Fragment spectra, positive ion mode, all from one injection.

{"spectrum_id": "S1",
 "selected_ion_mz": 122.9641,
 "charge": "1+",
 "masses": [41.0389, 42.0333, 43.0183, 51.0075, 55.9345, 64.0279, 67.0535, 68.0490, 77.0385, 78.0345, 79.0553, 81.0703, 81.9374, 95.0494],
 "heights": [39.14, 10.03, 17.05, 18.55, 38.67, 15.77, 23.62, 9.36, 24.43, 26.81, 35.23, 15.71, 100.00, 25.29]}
Likely iron adduct ion: FeC3H3N2+. This scan alone may not settle the call. Estimated probability 0.92.

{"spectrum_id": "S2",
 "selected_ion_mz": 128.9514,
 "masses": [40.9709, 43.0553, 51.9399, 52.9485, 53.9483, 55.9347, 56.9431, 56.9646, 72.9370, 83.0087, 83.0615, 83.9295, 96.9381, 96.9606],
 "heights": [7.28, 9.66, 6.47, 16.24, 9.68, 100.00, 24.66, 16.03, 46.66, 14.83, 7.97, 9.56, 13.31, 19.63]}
Reads as inorganic or metal-containing ion. Estimated probability 0.80.

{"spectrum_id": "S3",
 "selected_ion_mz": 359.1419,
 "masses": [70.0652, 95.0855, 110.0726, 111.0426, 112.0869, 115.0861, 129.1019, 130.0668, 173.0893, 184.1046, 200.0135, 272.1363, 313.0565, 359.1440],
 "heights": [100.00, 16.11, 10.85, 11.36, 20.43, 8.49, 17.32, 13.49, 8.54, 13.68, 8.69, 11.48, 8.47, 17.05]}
Small ions: 115.0861 C5H11N2O+, 95.0855 C7H11+, 70.0652 C4H8N+.

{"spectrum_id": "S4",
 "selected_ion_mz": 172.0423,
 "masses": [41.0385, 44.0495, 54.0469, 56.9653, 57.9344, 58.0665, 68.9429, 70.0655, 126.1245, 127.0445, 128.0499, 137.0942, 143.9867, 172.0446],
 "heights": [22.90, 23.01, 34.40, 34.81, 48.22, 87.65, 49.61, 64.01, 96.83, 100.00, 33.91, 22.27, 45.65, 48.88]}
Tentative composition C7H10NO2S+.

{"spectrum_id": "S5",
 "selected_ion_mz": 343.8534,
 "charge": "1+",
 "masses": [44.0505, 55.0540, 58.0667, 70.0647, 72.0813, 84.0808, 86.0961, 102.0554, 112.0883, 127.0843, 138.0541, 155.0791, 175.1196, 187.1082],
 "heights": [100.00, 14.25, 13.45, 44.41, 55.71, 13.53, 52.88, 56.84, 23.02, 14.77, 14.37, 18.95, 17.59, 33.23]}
Small ions: 102.0554 C4H8NO2+, 86.0961 C5H12N+, 84.0808 C5H10N+, 72.0813 C4H10N+, 70.0647 C4H8N+, 55.0540 C4H7+, 44.0505 C2H6N+.

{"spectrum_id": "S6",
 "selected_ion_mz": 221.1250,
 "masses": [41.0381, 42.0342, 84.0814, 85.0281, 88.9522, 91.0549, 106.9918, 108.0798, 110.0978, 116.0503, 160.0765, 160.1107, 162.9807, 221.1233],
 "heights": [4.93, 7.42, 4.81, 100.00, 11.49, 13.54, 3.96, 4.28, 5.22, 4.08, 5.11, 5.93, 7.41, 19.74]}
Small ions: 85.0281 C4H5O2+, 42.0342 C2H4N+.

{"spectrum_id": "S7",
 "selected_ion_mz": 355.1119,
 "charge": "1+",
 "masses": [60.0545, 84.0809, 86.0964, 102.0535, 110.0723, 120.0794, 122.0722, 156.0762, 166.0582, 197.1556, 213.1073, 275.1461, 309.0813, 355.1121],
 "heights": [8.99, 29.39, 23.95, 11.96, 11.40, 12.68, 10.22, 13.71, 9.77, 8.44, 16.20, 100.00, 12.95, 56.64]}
Precursor loses HPO3 to 275.1461. Small ions: 86.0964 C5H12N+, 84.0809 C5H10N+.

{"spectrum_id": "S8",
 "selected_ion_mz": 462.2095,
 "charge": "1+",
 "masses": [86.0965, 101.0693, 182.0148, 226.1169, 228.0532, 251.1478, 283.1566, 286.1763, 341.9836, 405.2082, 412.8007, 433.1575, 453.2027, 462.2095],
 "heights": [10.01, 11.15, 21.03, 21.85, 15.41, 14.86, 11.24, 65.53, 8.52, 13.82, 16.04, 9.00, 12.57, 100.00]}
Precursor loses C6H8O6 to 286.1763. Small ions: 86.0965 C5H12N+.

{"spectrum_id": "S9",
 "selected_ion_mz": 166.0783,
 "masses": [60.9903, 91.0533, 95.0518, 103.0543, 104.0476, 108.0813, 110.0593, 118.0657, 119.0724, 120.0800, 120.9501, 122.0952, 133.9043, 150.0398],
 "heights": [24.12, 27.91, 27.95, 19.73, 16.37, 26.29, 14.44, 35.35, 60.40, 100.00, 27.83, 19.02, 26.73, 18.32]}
Unassigned.

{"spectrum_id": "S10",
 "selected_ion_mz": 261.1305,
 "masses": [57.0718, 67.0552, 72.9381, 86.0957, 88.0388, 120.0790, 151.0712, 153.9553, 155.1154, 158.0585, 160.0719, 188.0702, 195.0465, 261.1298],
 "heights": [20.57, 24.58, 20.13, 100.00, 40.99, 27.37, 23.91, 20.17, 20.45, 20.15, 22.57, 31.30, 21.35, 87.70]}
Small ions: 88.0388 C3H6NO2+, 86.0957 C5H12N+, 67.0552 C5H7+.

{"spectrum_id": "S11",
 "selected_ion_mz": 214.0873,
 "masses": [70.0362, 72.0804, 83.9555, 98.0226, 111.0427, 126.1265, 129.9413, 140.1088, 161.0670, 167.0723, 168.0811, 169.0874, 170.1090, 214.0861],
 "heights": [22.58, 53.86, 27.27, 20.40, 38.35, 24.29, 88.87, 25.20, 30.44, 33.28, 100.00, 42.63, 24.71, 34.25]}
Tentative composition C13H12NO2+.

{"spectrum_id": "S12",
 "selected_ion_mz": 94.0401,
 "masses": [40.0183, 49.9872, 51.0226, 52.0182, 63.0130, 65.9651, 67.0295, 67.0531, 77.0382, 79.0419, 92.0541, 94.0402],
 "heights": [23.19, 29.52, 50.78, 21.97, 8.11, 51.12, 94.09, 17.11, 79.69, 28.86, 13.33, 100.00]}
Likely formula C4H3N3 ([M+H]+, ion C4H4N3+).

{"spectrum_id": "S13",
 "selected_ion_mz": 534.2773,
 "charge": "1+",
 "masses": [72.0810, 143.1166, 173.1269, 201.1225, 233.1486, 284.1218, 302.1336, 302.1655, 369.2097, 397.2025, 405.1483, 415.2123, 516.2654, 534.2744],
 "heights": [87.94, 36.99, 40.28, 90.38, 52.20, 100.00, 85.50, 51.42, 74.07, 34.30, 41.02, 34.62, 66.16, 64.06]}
Tentative composition C22H40N5O10+. Estimated probability 0.57.
Fragment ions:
  72.0810 C4H10N+
  201.1225 C9H17N2O3+
  233.1486 C10H21N2O4+
  302.1336 C12H20N3O6+
  302.1655 C8H24N5O7+
  369.2097 C16H33O9+
  405.1483 C16H25N2O10+
  516.2654 C22H38N5O9+ (loss of H2O)
  534.2744 precursor

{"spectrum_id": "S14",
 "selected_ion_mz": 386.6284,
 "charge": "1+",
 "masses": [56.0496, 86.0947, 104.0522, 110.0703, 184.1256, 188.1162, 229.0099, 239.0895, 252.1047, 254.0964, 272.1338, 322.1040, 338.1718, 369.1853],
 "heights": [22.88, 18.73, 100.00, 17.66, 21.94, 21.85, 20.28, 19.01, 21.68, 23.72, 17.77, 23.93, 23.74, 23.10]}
Small ions: 56.0496 C3H6N+.

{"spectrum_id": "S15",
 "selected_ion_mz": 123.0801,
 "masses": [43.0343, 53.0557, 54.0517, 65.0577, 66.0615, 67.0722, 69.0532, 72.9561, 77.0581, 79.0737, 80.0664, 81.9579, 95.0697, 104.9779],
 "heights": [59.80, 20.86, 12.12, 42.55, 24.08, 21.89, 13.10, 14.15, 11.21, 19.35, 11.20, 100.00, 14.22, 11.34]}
Tentative composition C8H11O+. Some main peaks are unassigned, so the spectrum may be mixed.

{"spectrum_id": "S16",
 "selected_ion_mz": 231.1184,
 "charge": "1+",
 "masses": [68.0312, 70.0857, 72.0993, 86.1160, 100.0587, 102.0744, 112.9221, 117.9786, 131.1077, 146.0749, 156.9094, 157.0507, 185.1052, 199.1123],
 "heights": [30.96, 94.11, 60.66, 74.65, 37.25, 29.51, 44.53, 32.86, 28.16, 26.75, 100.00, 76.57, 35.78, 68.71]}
Precursor loses C5H7NO3 to 102.0744. Small ions: 131.1077 C7H15O2+.

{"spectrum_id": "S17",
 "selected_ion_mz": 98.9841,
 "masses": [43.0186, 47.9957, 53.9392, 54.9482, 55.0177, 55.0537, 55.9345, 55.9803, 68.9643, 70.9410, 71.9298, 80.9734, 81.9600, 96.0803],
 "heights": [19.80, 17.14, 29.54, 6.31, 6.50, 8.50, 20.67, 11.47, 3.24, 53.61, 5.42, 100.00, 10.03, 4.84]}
Reads as inorganic or metal-containing ion. Estimated probability 0.80.

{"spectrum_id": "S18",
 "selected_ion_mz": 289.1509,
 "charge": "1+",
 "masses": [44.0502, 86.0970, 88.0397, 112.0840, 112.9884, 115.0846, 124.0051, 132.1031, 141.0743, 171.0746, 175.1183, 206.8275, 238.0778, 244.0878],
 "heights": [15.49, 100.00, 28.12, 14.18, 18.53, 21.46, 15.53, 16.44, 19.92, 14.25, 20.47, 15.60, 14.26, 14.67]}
Small ions: 88.0397 C3H6NO2+, 86.0970 C5H12N+, 44.0502 C2H6N+.

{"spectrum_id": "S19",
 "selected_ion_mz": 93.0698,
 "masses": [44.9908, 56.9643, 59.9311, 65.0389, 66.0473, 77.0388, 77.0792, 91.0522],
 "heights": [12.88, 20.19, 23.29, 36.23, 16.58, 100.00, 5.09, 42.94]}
Tentative composition C7H9+. Estimated probability 0.80.
Fragment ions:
  65.0389 C5H5+ (loss of C2H4)
  77.0388 C6H5+ (loss of CH4)

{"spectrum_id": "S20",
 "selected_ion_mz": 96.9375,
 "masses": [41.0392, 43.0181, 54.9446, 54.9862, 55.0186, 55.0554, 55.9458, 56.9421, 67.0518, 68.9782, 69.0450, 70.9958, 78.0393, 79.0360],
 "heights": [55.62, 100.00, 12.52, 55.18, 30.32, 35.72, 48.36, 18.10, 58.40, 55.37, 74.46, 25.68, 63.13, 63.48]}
Unknown.

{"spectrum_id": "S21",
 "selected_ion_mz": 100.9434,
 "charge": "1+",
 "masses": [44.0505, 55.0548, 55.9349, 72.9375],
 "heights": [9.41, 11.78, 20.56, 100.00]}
No confident match or formula.

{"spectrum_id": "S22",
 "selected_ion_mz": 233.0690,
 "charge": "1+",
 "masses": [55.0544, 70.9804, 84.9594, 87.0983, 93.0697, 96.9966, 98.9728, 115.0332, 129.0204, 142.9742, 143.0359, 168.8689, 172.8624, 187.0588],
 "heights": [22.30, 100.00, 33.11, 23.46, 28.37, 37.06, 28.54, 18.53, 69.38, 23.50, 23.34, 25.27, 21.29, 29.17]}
Small ions: 93.0697 C7H9+, 55.0544 C4H7+.

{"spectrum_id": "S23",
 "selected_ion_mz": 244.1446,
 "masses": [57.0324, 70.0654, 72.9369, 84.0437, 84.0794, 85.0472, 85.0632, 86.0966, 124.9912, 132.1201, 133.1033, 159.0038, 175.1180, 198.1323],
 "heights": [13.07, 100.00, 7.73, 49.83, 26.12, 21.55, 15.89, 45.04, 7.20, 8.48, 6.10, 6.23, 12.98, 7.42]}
Likely formula C14H17N3O ([M+H]+, ion C14H18N3O+). Estimated probability 0.77.
Fragment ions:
  70.0654 C4H8N+
  84.0437 C4H6NO+
  86.0966 C5H12N+

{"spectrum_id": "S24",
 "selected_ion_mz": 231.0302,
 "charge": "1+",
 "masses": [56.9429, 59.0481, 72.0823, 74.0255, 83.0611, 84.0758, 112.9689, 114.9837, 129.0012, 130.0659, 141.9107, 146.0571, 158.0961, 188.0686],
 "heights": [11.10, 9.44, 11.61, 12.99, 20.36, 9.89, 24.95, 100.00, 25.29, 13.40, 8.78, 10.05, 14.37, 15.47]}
Small ions: 83.0611 C4H7N2+, 59.0481 C3H7O+.

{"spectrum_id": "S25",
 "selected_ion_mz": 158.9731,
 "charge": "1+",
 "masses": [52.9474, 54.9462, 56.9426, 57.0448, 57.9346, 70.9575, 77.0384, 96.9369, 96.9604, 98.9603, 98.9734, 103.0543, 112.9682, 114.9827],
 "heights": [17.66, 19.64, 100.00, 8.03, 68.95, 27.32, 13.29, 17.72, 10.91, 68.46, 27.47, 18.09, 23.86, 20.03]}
Reads as inorganic or metal-containing ion. Estimated probability 0.80.

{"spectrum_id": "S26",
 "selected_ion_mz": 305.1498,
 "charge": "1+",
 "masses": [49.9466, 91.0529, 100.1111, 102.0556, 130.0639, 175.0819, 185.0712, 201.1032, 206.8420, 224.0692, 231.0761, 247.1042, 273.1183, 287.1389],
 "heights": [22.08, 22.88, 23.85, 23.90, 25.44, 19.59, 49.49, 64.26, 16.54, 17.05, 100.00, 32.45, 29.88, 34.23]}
Likely formula C16H20N2O4 ([M+H]+, ion C16H21N2O4+). Estimated probability 0.80.
Fragment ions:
  91.0529 C7H7+
  100.1111 C6H14N+
  102.0556 C4H8NO2+
  130.0639 C9H8N+
  185.0712 C11H9N2O+
  201.1032 C12H13N2O+
  224.0692 C14H10NO2+ (loss of C2H11NO2)
  231.0761 C12H11N2O3+ (loss of C4H10O)
  287.1389 C16H19N2O3+ (loss of H2O)

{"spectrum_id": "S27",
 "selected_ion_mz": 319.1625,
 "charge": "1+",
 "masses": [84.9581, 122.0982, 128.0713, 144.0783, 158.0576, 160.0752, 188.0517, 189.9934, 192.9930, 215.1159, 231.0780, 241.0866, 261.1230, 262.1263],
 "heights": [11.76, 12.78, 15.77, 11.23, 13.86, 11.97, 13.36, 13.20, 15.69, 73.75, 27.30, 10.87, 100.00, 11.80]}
Tentative composition C15H24N2NaO4+.

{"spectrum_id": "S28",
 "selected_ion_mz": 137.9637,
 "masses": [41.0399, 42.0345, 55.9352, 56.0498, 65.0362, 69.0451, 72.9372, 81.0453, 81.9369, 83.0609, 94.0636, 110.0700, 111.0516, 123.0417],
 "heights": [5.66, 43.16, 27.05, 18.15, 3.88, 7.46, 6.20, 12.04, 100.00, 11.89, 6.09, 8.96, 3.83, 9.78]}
Likely iron adduct ion: FeC4H4NO+. Estimated probability 0.89.

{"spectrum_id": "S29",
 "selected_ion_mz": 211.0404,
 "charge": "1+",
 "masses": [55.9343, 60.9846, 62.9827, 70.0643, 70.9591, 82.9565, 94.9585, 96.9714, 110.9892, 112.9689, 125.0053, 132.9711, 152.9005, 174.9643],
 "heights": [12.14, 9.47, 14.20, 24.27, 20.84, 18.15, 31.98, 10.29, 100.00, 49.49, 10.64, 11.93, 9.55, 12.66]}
Unknown.

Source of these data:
Organism: Homo sapiens
Mass spectrometer: 6545 Q-TOF LC/MS
Dataset: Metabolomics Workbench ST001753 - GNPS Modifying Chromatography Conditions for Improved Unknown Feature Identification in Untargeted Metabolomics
Keywords: GNPS
Accession: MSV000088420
